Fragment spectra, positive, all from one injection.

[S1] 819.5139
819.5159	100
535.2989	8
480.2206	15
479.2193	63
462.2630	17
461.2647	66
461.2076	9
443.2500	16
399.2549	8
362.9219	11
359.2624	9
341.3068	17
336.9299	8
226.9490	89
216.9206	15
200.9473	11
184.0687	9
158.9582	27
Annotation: Ion formula probably C44H77NaO10P+. Class: Glycerophospholipids. Confidence 0.76. Retention time: 742 s.
Peak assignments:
- 341.3068 C21H41O3+
- 399.2549 C25H35O4+
- 461.2076 C23H35NaO6P+
- 462.2630 C26H38O7+•
- 535.2989 C24H49NaO9P+
- 819.5159 C44H77NaO10P+ precursor

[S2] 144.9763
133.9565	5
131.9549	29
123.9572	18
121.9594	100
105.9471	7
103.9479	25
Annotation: Likely inorganic or metal-containing ion. Confidence 0.80. Retention time: 743 s.

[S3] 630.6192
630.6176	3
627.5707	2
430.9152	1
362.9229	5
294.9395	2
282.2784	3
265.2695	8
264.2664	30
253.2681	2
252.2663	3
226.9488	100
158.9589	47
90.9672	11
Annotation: Ion formula probably C42H80NO2+. Much of the strong signal is not assigned to this ion. Retention time: 725 s.

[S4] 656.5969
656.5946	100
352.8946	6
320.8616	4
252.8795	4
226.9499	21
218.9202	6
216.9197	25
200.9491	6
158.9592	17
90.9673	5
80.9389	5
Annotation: Likely inorganic or metal-containing ion. Confidence 0.80. Retention time: 668 s.

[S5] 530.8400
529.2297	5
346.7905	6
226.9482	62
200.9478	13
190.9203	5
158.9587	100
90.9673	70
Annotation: Likely inorganic or metal-containing ion. Confidence 0.65. Retention time: 622 s.

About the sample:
Organism: Kyphosus hawaiiensis
Mass spectrometer: maXis
Preparation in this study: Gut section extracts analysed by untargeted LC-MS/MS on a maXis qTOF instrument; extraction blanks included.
Material: stomach
Setting: farmed
Treatment: mixed Sargassum and Gracilaria diet
Project: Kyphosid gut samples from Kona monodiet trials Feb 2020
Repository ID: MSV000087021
